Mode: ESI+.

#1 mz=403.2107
mass=93.0703 | i=17 | ann=C7H9+; mass=95.0859 | i=25 | ann=C7H11+; mass=107.0856 | i=18 | ann=C8H11+; mass=109.1016 | i=25 | ann=C8H13+; mass=119.0859 | i=24 | ann=C9H11+; mass=121.1012 | i=17 | ann=C9H13+; mass=123.0807 | i=19 | ann=C8H11O+; mass=133.1012 | i=25 | ann=C10H13+; mass=135.0803 | i=23; mass=145.1012 | i=21 | ann=C11H13+; mass=147.1167 | i=17 | ann=C11H15+; mass=159.1165 | i=21 | ann=C12H15+; mass=161.0960 | i=18 | ann=C11H13O+; mass=171.1166 | i=17 | ann=C13H15+; mass=173.0960 | i=19 | ann=C12H13O+; mass=173.1324 | i=26 | ann=C13H17+; mass=175.1116 | i=19 | ann=C12H15O+; mass=189.1271 | i=17 | ann=C13H17O+; mass=199.1123 | i=16 | ann=C14H15O+; mass=201.1273 | i=19 | ann=C14H17O+; mass=213.1274 | i=18 | ann=C15H17O+; mass=255.1371 | i=19; mass=269.1538 | i=20 | ann=C18H21O2+; mass=297.1473 | i=19; mass=297.1852 | i=26 | ann=C20H25O2+; mass=311.2005 | i=18 | ann=C21H27O2+; mass=321.1841 | i=16; mass=339.1583 | i=22; mass=339.1950 | i=48; mass=357.1675 | i=21; mass=357.2023 | i=25; mass=367.1908 | i=32 | ann=C23H27O4+; mass=385.1549 | i=33; mass=385.2018 | i=54 | ann=C23H29O5+; mass=385.2390 | i=18; mass=403.2125 | i=100 | ann=C23H31O6+ precursor
Likely formula C23H30O6 ([M+H]+, ion C23H31O6+). RT 454 s.
Ranked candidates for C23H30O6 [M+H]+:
- CC12CCC3C(CCC4(O)CC(=O)CCC34C=O)C1(O)CCC2C1=CC(=O)OC1 (0.15)
- Okilactomycin C, CC1=CC(C)CC(C)CCCC2C=C(C(=O)O)C(C)CC23OC(=O)C(=C1O)C3=O (0.04)
- other (0.81)

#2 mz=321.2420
mass=81.0705 | i=27 | ann=C6H9+; mass=93.0703 | i=17 | ann=C7H9+; mass=95.0860 | i=64 | ann=C7H11+; mass=105.0702 | i=14 | ann=C8H9+; mass=107.0858 | i=32 | ann=C8H11+; mass=109.1014 | i=34 | ann=C8H13+; mass=111.0807 | i=26 | ann=C7H11O+; mass=119.0857 | i=28 | ann=C9H11+; mass=121.1013 | i=31 | ann=C9H13+; mass=123.0806 | i=15 | ann=C8H11O+; mass=123.1169 | i=22 | ann=C9H15+; mass=125.0962 | i=12 | ann=C8H13O+; mass=133.1012 | i=44 | ann=C10H13+; mass=135.1168 | i=30 | ann=C10H15+; mass=141.0909 | i=13 | ann=C8H13O2+; mass=145.1011 | i=19 | ann=C11H13+; mass=147.1168 | i=28 | ann=C11H15+; mass=149.0961 | i=14 | ann=C10H13O+; mass=149.1325 | i=20 | ann=C11H17+; mass=159.1168 | i=27 | ann=C12H15+; mass=161.0961 | i=14 | ann=C11H13O+; mass=161.1324 | i=22 | ann=C12H17+; mass=171.1167 | i=14 | ann=C13H15+; mass=173.1325 | i=30 | ann=C13H17+; mass=175.1480 | i=44 | ann=C13H19+; mass=185.1324 | i=11; mass=187.1478 | i=21 | ann=C14H19+; mass=211.1479 | i=15; mass=215.1431 | i=21; mass=227.1790 | i=13 | ann=C17H23+; mass=229.1583 | i=12; mass=257.2260 | i=16 | ann=C19H29+; mass=267.2104 | i=34 | ann=C20H27+; mass=285.2209 | i=80; mass=303.2313 | i=100; mass=321.2420 | i=33 | ann=C20H33O3+ precursor
Likely formula C20H32O3 ([M+H]+, ion C20H33O3+). Likely class: Prenol lipids. RT 432 s.

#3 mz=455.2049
mass=81.0705 | i=41 | ann=C6H9+; mass=93.0705 | i=43 | ann=C7H9+; mass=95.0860 | i=42 | ann=C7H11+; mass=105.0702 | i=45 | ann=C8H9+; mass=107.0860 | i=65 | ann=C8H11+; mass=109.0652 | i=32 | ann=C7H9O+; mass=109.1017 | i=46 | ann=C8H13+; mass=119.0858 | i=63 | ann=C9H11+; mass=121.1016 | i=42 | ann=C9H13+; mass=123.0806 | i=49 | ann=C8H11O+; mass=131.0858 | i=39 | ann=C10H11+; mass=133.1012 | i=65 | ann=C10H13+; mass=135.0807 | i=52; mass=137.0965 | i=40 | ann=C9H13O+; mass=145.1014 | i=48 | ann=C11H13+; mass=147.0807 | i=46 | ann=C10H11O+; mass=149.0961 | i=41 | ann=C10H13O+; mass=151.0754 | i=34 | ann=C9H11O2+; mass=157.1017 | i=56 | ann=C12H13+; mass=159.0806 | i=33 | ann=C11H11O+; mass=159.1168 | i=39 | ann=C12H15+; mass=161.0963 | i=50 | ann=C11H13O+; mass=163.1117 | i=61 | ann=C11H15O+; mass=173.0965 | i=55 | ann=C12H13O+; mass=173.1328 | i=45 | ann=C13H17+; mass=175.1120 | i=56 | ann=C12H15O+; mass=187.1119 | i=43 | ann=C13H15O+; mass=189.1282 | i=33 | ann=C13H17O+; mass=191.1073 | i=39 | ann=C12H15O2+; mass=201.0914 | i=45 | ann=C13H13O2+; mass=203.1064 | i=33 | ann=C13H15O2+; mass=217.1232 | i=36 | ann=C14H17O2+; mass=241.1234 | i=37 | ann=C16H17O2+; mass=393.2064 | i=39 | ann=C25H29O4+; mass=411.2184 | i=37 | ann=C25H31O5+; mass=439.2095 | i=100
Tentative composition C26H31O7+. Another ion of the same compound would help confirm this. RT 453 s.

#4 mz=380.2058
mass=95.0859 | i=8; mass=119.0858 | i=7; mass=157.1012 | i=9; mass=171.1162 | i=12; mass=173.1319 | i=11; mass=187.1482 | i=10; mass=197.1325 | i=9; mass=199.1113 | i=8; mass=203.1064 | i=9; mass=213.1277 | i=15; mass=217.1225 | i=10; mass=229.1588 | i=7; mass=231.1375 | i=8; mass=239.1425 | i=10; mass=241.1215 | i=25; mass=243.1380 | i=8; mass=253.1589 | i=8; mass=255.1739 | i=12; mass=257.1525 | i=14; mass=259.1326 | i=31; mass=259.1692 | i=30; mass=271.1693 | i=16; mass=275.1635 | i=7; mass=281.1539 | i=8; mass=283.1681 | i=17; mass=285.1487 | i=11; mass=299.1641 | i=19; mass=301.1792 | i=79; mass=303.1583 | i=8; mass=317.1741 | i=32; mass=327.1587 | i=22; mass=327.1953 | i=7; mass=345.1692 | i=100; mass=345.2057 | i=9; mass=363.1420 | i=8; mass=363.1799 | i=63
Likely formula C20H26O6 ([M+NH4]+, ion C20H30NO6+). RT 455 s.

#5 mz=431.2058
mass=81.0705 | i=15 | ann=C6H9+; mass=93.0704 | i=14 | ann=C7H9+; mass=95.0859 | i=21 | ann=C7H11+; mass=105.0704 | i=17 | ann=C8H9+; mass=107.0859 | i=19 | ann=C8H11+; mass=109.0652 | i=16 | ann=C7H9O+; mass=109.1015 | i=16 | ann=C8H13+; mass=119.0859 | i=18 | ann=C9H11+; mass=121.1013 | i=22 | ann=C9H13+; mass=123.0807 | i=19 | ann=C8H11O+; mass=133.1012 | i=18 | ann=C10H13+; mass=135.0802 | i=19; mass=145.1007 | i=17 | ann=C11H13+; mass=149.0959 | i=19 | ann=C10H13O+; mass=157.1012 | i=17 | ann=C12H13+; mass=159.0803 | i=15 | ann=C11H11O+; mass=161.0961 | i=18 | ann=C11H13O+; mass=171.1164 | i=14 | ann=C13H15+; mass=173.0963 | i=19 | ann=C12H13O+; mass=175.1119 | i=17 | ann=C12H15O+; mass=179.1068 | i=14 | ann=C11H15O2+; mass=183.1169 | i=14 | ann=C14H15+; mass=185.1325 | i=14 | ann=C14H17+; mass=215.1435 | i=14 | ann=C15H19O+; mass=217.1218 | i=14 | ann=C14H17O2+; mass=225.1276 | i=14 | ann=C16H17O+; mass=339.1961 | i=15 | ann=C22H27O3+; mass=353.1744 | i=12 | ann=C22H25O4+; mass=367.1905 | i=28 | ann=C23H27O4+; mass=367.2276 | i=13; mass=385.2016 | i=22 | ann=C23H29O5+; mass=395.1816 | i=21; mass=395.2294 | i=18; mass=413.1889 | i=39; mass=413.2343 | i=31; mass=431.2090 | i=100 | ann=C24H31O7+ precursor
Likely formula C24H30O7 ([M+H]+, ion C24H31O7+). RT 434 s.
Ranked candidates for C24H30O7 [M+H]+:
- Terretonin C, C=C1CC2(O)C3(C)CCC(=O)C(C)(C)C3=C(O)C(=O)C2(C)C2C(=O)OC(C)C(=O)C12C (0.42)
- CC1OC2OC(=O)C3(C)CC4C(C)C5=C(CC(=O)C4(C)C(C1=O)C23)C(C)(C)OC(=O)C5 (in silico) (0.05)
- C=C1CC2C3(C)C(=C(O)C(=O)C2(C)C2C(=O)OC(C)C(=O)C12C)C(C)(C)C(=O)CC3O (in silico) (0.03)
- other (0.50)

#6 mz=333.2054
mass=81.0704 | i=18 | ann=C6H9+; mass=95.0858 | i=24 | ann=C7H11+; mass=107.0858 | i=31 | ann=C8H11+; mass=109.1015 | i=39 | ann=C8H13+; mass=119.0858 | i=25 | ann=C9H11+; mass=121.1014 | i=22 | ann=C9H13+; mass=133.1011 | i=22 | ann=C10H13+; mass=135.0804 | i=17; mass=145.1011 | i=19 | ann=C11H13+; mass=149.0961 | i=22 | ann=C10H13O+; mass=157.1010 | i=17 | ann=C12H13+; mass=159.1164 | i=29 | ann=C12H15+; mass=161.0963 | i=18 | ann=C11H13O+; mass=171.1165 | i=40 | ann=C13H15+; mass=173.0961 | i=17 | ann=C12H13O+; mass=173.1324 | i=17 | ann=C13H17+; mass=185.1320 | i=22 | ann=C14H17+; mass=187.1122 | i=20 | ann=C13H15O+; mass=213.1284 | i=17 | ann=C15H17O+; mass=227.1431 | i=27 | ann=C16H19O+; mass=241.1583 | i=24 | ann=C17H21O+; mass=247.0600 | i=20; mass=255.1381 | i=21 | ann=C17H19O2+; mass=259.1694 | i=23 | ann=C17H23O2+; mass=267.1737 | i=28; mass=269.1537 | i=52 | ann=C18H21O2+; mass=269.1898 | i=40 | ann=C19H25O+; mass=273.1492 | i=22 | ann=C17H21O3+; mass=285.1841 | i=49; mass=287.1642 | i=50 | ann=C18H23O3+; mass=287.2005 | i=41 | ann=C19H27O2+; mass=297.1489 | i=31; mass=297.1852 | i=38 | ann=C20H25O2+; mass=315.1588 | i=71; mass=315.1955 | i=77 | ann=C20H27O3+; mass=333.2057 | i=100 | ann=C20H29O4+ precursor
Likely formula C20H28O4 ([M+H]+, ion C20H29O4+). RT 456 s.

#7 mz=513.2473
mass=81.0705 | i=9 | ann=C6H9+; mass=93.0702 | i=9 | ann=C7H9+; mass=95.0861 | i=12 | ann=C7H11+; mass=107.0859 | i=17 | ann=C8H11+; mass=109.1016 | i=9 | ann=C8H13+; mass=111.0808 | i=10 | ann=C7H11O+; mass=119.0858 | i=17 | ann=C9H11+; mass=121.1015 | i=16 | ann=C9H13+; mass=133.1013 | i=11 | ann=C10H13+; mass=135.0805 | i=16; mass=145.1015 | i=15 | ann=C11H13+; mass=157.1013 | i=13 | ann=C12H13+; mass=159.1173 | i=20 | ann=C12H15+; mass=161.0960 | i=13 | ann=C11H13O+; mass=163.0755 | i=8 | ann=C10H11O2+; mass=163.1120 | i=13 | ann=C11H15O+; mass=173.0963 | i=15 | ann=C12H13O+; mass=173.1327 | i=11 | ann=C13H17+; mass=175.1118 | i=13 | ann=C12H15O+; mass=185.0963 | i=9 | ann=C13H13O+; mass=187.1121 | i=10 | ann=C13H15O+; mass=189.0911 | i=14 | ann=C12H13O2+; mass=189.1280 | i=13 | ann=C13H17O+; mass=191.1067 | i=8 | ann=C12H15O2+; mass=201.0913 | i=9 | ann=C13H13O2+; mass=201.1276 | i=11 | ann=C14H17O+; mass=203.1059 | i=8; mass=213.1275 | i=12 | ann=C15H17O+; mass=215.1065 | i=13 | ann=C14H15O2+; mass=217.1218 | i=8 | ann=C14H17O2+; mass=227.1070 | i=8 | ann=C15H15O2+; mass=229.1220 | i=13 | ann=C15H17O2+; mass=450.2133 | i=9; mass=477.2295 | i=13 | ann=C29H33O6+; mass=495.2412 | i=28; mass=513.2480 | i=100 | ann=C29H37O8+ precursor
Tentative composition C29H37O8+. RT 460 s.

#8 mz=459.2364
mass=93.0702 | i=76 | ann=C7H9+; mass=95.0858 | i=75 | ann=C7H11+; mass=105.0704 | i=66 | ann=C8H9+; mass=107.0857 | i=86 | ann=C8H11+; mass=109.0648 | i=46 | ann=C7H9O+; mass=109.1017 | i=49 | ann=C8H13+; mass=119.0858 | i=93 | ann=C9H11+; mass=121.1013 | i=76 | ann=C9H13+; mass=123.0805 | i=67 | ann=C8H11O+; mass=133.1014 | i=77 | ann=C10H13+; mass=135.0805 | i=62; mass=135.1167 | i=43 | ann=C10H15+; mass=145.1012 | i=74 | ann=C11H13+; mass=147.0803 | i=50 | ann=C10H11O+; mass=147.1166 | i=84 | ann=C11H15+; mass=149.0963 | i=60 | ann=C10H13O+; mass=157.1011 | i=50 | ann=C12H13+; mass=159.1169 | i=63 | ann=C12H15+; mass=161.0962 | i=70 | ann=C11H13O+; mass=163.1117 | i=49 | ann=C11H15O+; mass=165.0908 | i=61 | ann=C10H13O2+; mass=171.1167 | i=53 | ann=C13H15+; mass=173.0963 | i=80 | ann=C12H13O+; mass=173.1326 | i=59 | ann=C13H17+; mass=175.1117 | i=70 | ann=C12H15O+; mass=177.0907 | i=47 | ann=C11H13O2+; mass=187.1119 | i=71 | ann=C13H15O+; mass=189.0911 | i=41 | ann=C12H13O2+; mass=189.1274 | i=49 | ann=C13H17O+; mass=201.1280 | i=57 | ann=C14H17O+; mass=227.1062 | i=51 | ann=C15H15O2+; mass=227.1433 | i=43 | ann=C16H19O+; mass=395.2219 | i=100 | ann=C25H31O4+; mass=423.2174 | i=77 | ann=C26H31O5+; mass=441.1847 | i=68; mass=441.2330 | i=96
Likely formula C26H34O7 ([M+H]+, ion C26H35O7+). RT 455 s.

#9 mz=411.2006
mass=81.0706 | i=21 | ann=C6H9+; mass=87.0445 | i=19 | ann=C4H7O2+; mass=97.0651 | i=39 | ann=C6H9O+; mass=99.0808 | i=60 | ann=C6H11O+; mass=109.0650 | i=18 | ann=C7H9O+; mass=109.1014 | i=16 | ann=C8H13+; mass=119.0855 | i=17 | ann=C9H11+; mass=121.1011 | i=29 | ann=C9H13+; mass=123.0806 | i=17 | ann=C8H11O+; mass=125.0598 | i=75 | ann=C7H9O2+; mass=133.1014 | i=23 | ann=C10H13+; mass=135.0806 | i=29; mass=137.0962 | i=35 | ann=C9H13O+; mass=143.0703 | i=48 | ann=C7H11O3+; mass=147.1167 | i=74 | ann=C11H15+; mass=149.0959 | i=26 | ann=C10H13O+; mass=149.1324 | i=18 | ann=C11H17+; mass=159.1167 | i=27 | ann=C12H15+; mass=160.0880 | i=33 | ann=C11H12O+•; mass=161.1323 | i=30 | ann=C12H17+; mass=165.0908 | i=17 | ann=C10H13O2+; mass=165.1274 | i=21 | ann=C11H17O+; mass=175.1118 | i=17 | ann=C12H15O+; mass=177.1272 | i=31 | ann=C12H17O+; mass=187.1114 | i=31 | ann=C13H15O+; mass=193.1222 | i=48 | ann=C12H17O2+; mass=205.1226 | i=25 | ann=C13H17O2+; mass=221.1167 | i=19; mass=223.1317 | i=22; mass=233.1168 | i=73 | ann=C14H17O3+; mass=239.1268 | i=18; mass=267.1222 | i=30; mass=319.1902 | i=26 | ann=C19H27O4+; mass=347.1860 | i=66 | ann=C20H27O5+; mass=365.1963 | i=100 | ann=C20H29O6+; mass=393.1999 | i=16
Tentative composition C21H31O8+. RT 467 s.

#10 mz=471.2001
mass=81.0704 | i=60 | ann=C6H9+; mass=95.0496 | i=49 | ann=C6H7O+; mass=95.0859 | i=49 | ann=C7H11+; mass=105.0702 | i=49 | ann=C8H9+; mass=107.0857 | i=71 | ann=C8H11+; mass=109.0651 | i=57 | ann=C7H9O+; mass=109.1015 | i=49 | ann=C8H13+; mass=119.0852 | i=72 | ann=C9H11+; mass=121.0651 | i=50 | ann=C8H9O+; mass=121.1014 | i=46 | ann=C9H13+; mass=123.0807 | i=69 | ann=C8H11O+; mass=131.0858 | i=46 | ann=C10H11+; mass=133.1015 | i=56 | ann=C10H13+; mass=135.0806 | i=46; mass=137.0962 | i=44 | ann=C9H13O+; mass=145.1011 | i=66 | ann=C11H13+; mass=147.0803 | i=46 | ann=C10H11O+; mass=147.1171 | i=54 | ann=C11H15+; mass=149.0965 | i=46 | ann=C10H13O+; mass=157.1012 | i=55 | ann=C12H13+; mass=159.1169 | i=66 | ann=C12H15+; mass=161.0961 | i=52 | ann=C11H13O+; mass=163.0752 | i=53 | ann=C10H11O2+; mass=171.1172 | i=52 | ann=C13H15+; mass=173.0959 | i=60 | ann=C12H13O+; mass=173.1324 | i=46 | ann=C13H17+; mass=175.1122 | i=57 | ann=C12H15O+; mass=177.0910 | i=50 | ann=C11H13O2+; mass=187.1124 | i=58 | ann=C13H15O+; mass=189.0913 | i=45 | ann=C12H13O2+; mass=189.1270 | i=48 | ann=C13H17O+; mass=199.1122 | i=56 | ann=C14H15O+; mass=229.1223 | i=44 | ann=C15H17O2+; mass=407.2224 | i=44; mass=435.2158 | i=69; mass=453.2353 | i=100
Tentative composition C26H31O8+. RT 439 s.

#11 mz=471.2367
mass=81.0705 | i=47 | ann=C6H9+; mass=93.0704 | i=52 | ann=C7H9+; mass=95.0498 | i=67 | ann=C6H7O+; mass=95.0862 | i=63 | ann=C7H11+; mass=105.0704 | i=63 | ann=C8H9+; mass=107.0857 | i=84 | ann=C8H11+; mass=109.0652 | i=39 | ann=C7H9O+; mass=109.1013 | i=59 | ann=C8H13+; mass=119.0858 | i=80 | ann=C9H11+; mass=121.0652 | i=39 | ann=C8H9O+; mass=121.1012 | i=59 | ann=C9H13+; mass=123.0808 | i=50 | ann=C8H11O+; mass=133.1013 | i=85 | ann=C10H13+; mass=135.0803 | i=54; mass=143.0859 | i=38 | ann=C11H11+; mass=145.1013 | i=68 | ann=C11H13+; mass=147.1170 | i=40 | ann=C11H15+; mass=149.0962 | i=50 | ann=C10H13O+; mass=157.1014 | i=48 | ann=C12H13+; mass=159.1174 | i=56 | ann=C12H15+; mass=161.0963 | i=70 | ann=C11H13O+; mass=161.1328 | i=38 | ann=C12H17+; mass=163.1118 | i=50 | ann=C11H15O+; mass=171.1169 | i=47 | ann=C13H15+; mass=173.0964 | i=39 | ann=C12H13O+; mass=173.1326 | i=42 | ann=C13H17+; mass=175.0757 | i=42 | ann=C11H11O2+; mass=175.1115 | i=85 | ann=C12H15O+; mass=185.1328 | i=36 | ann=C14H17+; mass=189.0912 | i=41 | ann=C12H13O2+; mass=189.1269 | i=42 | ann=C13H17O+; mass=191.1071 | i=39 | ann=C12H15O2+; mass=201.1280 | i=48 | ann=C14H17O+; mass=213.1271 | i=39 | ann=C15H17O+; mass=281.1536 | i=100 | ann=C19H21O2+; mass=453.2291 | i=50 | ann=C27H33O6+
Tentative composition C27H35O7+. RT 461 s.

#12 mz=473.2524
mass=81.0705 | i=53 | ann=C6H9+; mass=93.0703 | i=40 | ann=C7H9+; mass=95.0498 | i=43 | ann=C6H7O+; mass=95.0861 | i=58 | ann=C7H11+; mass=105.0703 | i=48 | ann=C8H9+; mass=107.0857 | i=62 | ann=C8H11+; mass=109.0652 | i=43 | ann=C7H9O+; mass=109.1014 | i=41 | ann=C8H13+; mass=119.0858 | i=85 | ann=C9H11+; mass=121.0651 | i=47 | ann=C8H9O+; mass=121.1012 | i=82 | ann=C9H13+; mass=133.1011 | i=67 | ann=C10H13+; mass=135.0804 | i=46; mass=135.1172 | i=42 | ann=C10H15+; mass=145.1010 | i=88 | ann=C11H13+; mass=147.0807 | i=40 | ann=C10H11O+; mass=147.1169 | i=55 | ann=C11H15+; mass=149.0962 | i=49 | ann=C10H13O+; mass=157.1014 | i=42 | ann=C12H13+; mass=159.1172 | i=67 | ann=C12H15+; mass=161.0964 | i=58 | ann=C11H13O+; mass=163.1119 | i=44 | ann=C11H15O+; mass=171.1171 | i=47 | ann=C13H15+; mass=173.0965 | i=48 | ann=C12H13O+; mass=175.1118 | i=64 | ann=C12H15O+; mass=177.0911 | i=49 | ann=C11H13O2+; mass=185.1327 | i=48 | ann=C14H17+; mass=189.0907 | i=59 | ann=C12H13O2+; mass=191.1071 | i=41 | ann=C12H15O2+; mass=201.1274 | i=53 | ann=C14H17O+; mass=229.1232 | i=42 | ann=C15H17O2+; mass=409.2439 | i=60; mass=437.2361 | i=59; mass=455.1937 | i=100; mass=455.2490 | i=53; mass=473.2584 | i=90 | ann=C27H37O7+ precursor
The ion is C27H37O7+. RT 443 s.

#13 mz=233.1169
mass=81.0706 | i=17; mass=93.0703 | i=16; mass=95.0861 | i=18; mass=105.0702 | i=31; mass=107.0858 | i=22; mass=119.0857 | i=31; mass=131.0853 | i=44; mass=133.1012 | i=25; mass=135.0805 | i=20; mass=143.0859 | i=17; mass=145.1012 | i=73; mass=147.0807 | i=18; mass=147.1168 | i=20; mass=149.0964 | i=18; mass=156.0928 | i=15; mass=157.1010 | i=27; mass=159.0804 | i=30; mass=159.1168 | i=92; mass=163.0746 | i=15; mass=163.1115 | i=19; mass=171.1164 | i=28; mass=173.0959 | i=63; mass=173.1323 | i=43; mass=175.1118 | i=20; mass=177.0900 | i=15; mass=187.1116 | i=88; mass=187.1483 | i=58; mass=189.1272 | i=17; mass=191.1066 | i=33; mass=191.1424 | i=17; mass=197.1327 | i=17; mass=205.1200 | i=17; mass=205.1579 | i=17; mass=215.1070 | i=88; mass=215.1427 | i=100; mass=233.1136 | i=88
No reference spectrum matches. No formula scored well. Losses from the precursor: H2O to 215.1070, CH2O2 to 187.1116, C2H4O2 to 173.0959, C2H2O3 to 159.1168. Fragments with one fitting formula: 173.1323 C13H17+, 159.1168 C12H15+, 159.0804 C11H11O+, 149.0964 C10H13O+, 147.1168 C11H15+, 145.1012 C11H13+, 143.0859 C11H11+, 133.1012 C10H13+, 131.0853 C10H11+, 119.0857 C9H11+, 107.0858 C8H11+, 105.0702 C8H9+, 95.0861 C7H11+, 93.0703 C7H9+. RT 450 s.

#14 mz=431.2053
mass=81.0704 | i=15 | ann=C6H9+; mass=93.0702 | i=13 | ann=C7H9+; mass=95.0859 | i=18 | ann=C7H11+; mass=105.0702 | i=14 | ann=C8H9+; mass=107.0857 | i=15 | ann=C8H11+; mass=109.0649 | i=15 | ann=C7H9O+; mass=109.1016 | i=13 | ann=C8H13+; mass=119.0855 | i=22 | ann=C9H11+; mass=121.1015 | i=17 | ann=C9H13+; mass=123.0806 | i=14 | ann=C8H11O+; mass=133.1014 | i=18 | ann=C10H13+; mass=135.0805 | i=14; mass=145.1013 | i=21 | ann=C11H13+; mass=147.1167 | i=12 | ann=C11H15+; mass=149.0960 | i=15 | ann=C10H13O+; mass=157.1014 | i=15 | ann=C12H13+; mass=159.1169 | i=16 | ann=C12H15+; mass=161.0963 | i=17 | ann=C11H13O+; mass=171.1168 | i=13 | ann=C13H15+; mass=173.0966 | i=13 | ann=C12H13O+; mass=175.1116 | i=18 | ann=C12H15O+; mass=187.1118 | i=12 | ann=C13H15O+; mass=189.0909 | i=12 | ann=C12H13O2+; mass=201.1275 | i=13 | ann=C14H17O+; mass=293.1891 | i=14; mass=349.1798 | i=15 | ann=C23H25O3+; mass=367.1885 | i=21; mass=367.2275 | i=14; mass=385.1956 | i=19; mass=385.2383 | i=13; mass=395.1833 | i=14; mass=395.2271 | i=23; mass=413.1466 | i=13; mass=413.1941 | i=38; mass=413.2335 | i=18; mass=431.2065 | i=100 | ann=C24H31O7+ precursor
The ion is C24H31O7+. RT 455 s.

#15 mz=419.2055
mass=81.0703 | i=33 | ann=C6H9+; mass=95.0860 | i=25 | ann=C7H11+; mass=105.0702 | i=24 | ann=C8H9+; mass=107.0858 | i=37 | ann=C8H11+; mass=109.0651 | i=24 | ann=C7H9O+; mass=109.1016 | i=23 | ann=C8H13+; mass=111.0807 | i=26 | ann=C7H11O+; mass=119.0859 | i=39 | ann=C9H11+; mass=121.1014 | i=35 | ann=C9H13+; mass=123.0808 | i=25 | ann=C8H11O+; mass=133.1013 | i=32 | ann=C10H13+; mass=135.0808 | i=32; mass=145.1013 | i=27 | ann=C11H13+; mass=147.1171 | i=23 | ann=C11H15+; mass=149.0964 | i=30 | ann=C10H13O+; mass=157.1016 | i=20 | ann=C12H13+; mass=159.1165 | i=33 | ann=C12H15+; mass=161.0957 | i=35 | ann=C11H13O+; mass=165.0912 | i=22 | ann=C10H13O2+; mass=171.1170 | i=21 | ann=C13H15+; mass=173.0965 | i=28 | ann=C12H13O+; mass=175.1120 | i=27 | ann=C12H15O+; mass=177.0915 | i=23 | ann=C11H13O2+; mass=189.0911 | i=21 | ann=C12H13O2+; mass=201.1281 | i=21 | ann=C14H17O+; mass=217.1221 | i=22 | ann=C14H17O2+; mass=337.1802 | i=35 | ann=C22H25O3+; mass=341.1748 | i=23 | ann=C21H25O4+; mass=355.1906 | i=40 | ann=C22H27O4+; mass=355.2271 | i=20; mass=359.1845 | i=28; mass=373.2021 | i=30 | ann=C22H29O5+; mass=383.1837 | i=29; mass=383.2222 | i=27; mass=401.1935 | i=73; mass=419.2088 | i=100 | ann=C23H31O7+ precursor
Tentative composition C23H31O7+. RT 447 s.

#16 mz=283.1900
mass=81.0705 | i=18 | ann=C6H9+; mass=93.0703 | i=25 | ann=C7H9+; mass=95.0859 | i=31 | ann=C7H11+; mass=97.0652 | i=39 | ann=C6H9O+; mass=105.0702 | i=24 | ann=C8H9+; mass=107.0858 | i=49 | ann=C8H11+; mass=109.1015 | i=10 | ann=C8H13+; mass=111.0807 | i=23 | ann=C7H11O+; mass=113.0965 | i=8 | ann=C7H13O+; mass=115.0756 | i=91 | ann=C6H11O2+; mass=119.0856 | i=16 | ann=C9H11+; mass=121.1013 | i=47 | ann=C9H13+; mass=123.1170 | i=22 | ann=C9H15+; mass=125.0961 | i=27 | ann=C8H13O+; mass=131.0856 | i=8 | ann=C10H11+; mass=133.1012 | i=29 | ann=C10H13+; mass=141.0909 | i=16 | ann=C8H13O2+; mass=145.1010 | i=14 | ann=C11H13+; mass=147.1167 | i=19 | ann=C11H15+; mass=153.0909 | i=21 | ann=C9H13O2+; mass=159.1169 | i=10; mass=161.1324 | i=10 | ann=C12H17+; mass=163.1114 | i=9 | ann=C11H15O+; mass=169.1013 | i=9 | ann=C13H13+; mass=187.1481 | i=24 | ann=C14H19+; mass=189.1272 | i=13 | ann=C13H17O+; mass=195.1381 | i=10 | ann=C12H19O2+; mass=207.1377 | i=11 | ann=C13H19O2+; mass=211.1487 | i=17 | ann=C16H19+; mass=220.1413 | i=48; mass=229.1586 | i=34 | ann=C16H21O+; mass=247.1689 | i=82 | ann=C16H23O2+; mass=248.1362 | i=14; mass=265.1793 | i=100; mass=266.1467 | i=24; mass=283.1903 | i=23 | ann=C16H27O4+ precursor
The ion is C16H27O4+. RT 459 s.

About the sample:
Source given for the study: environmental samples
Acquired on: Q Exactive
Preparation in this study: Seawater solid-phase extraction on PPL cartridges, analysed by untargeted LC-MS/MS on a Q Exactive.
Material: coastal sea water DOM
Extract: PPL solid-phase extraction
Title: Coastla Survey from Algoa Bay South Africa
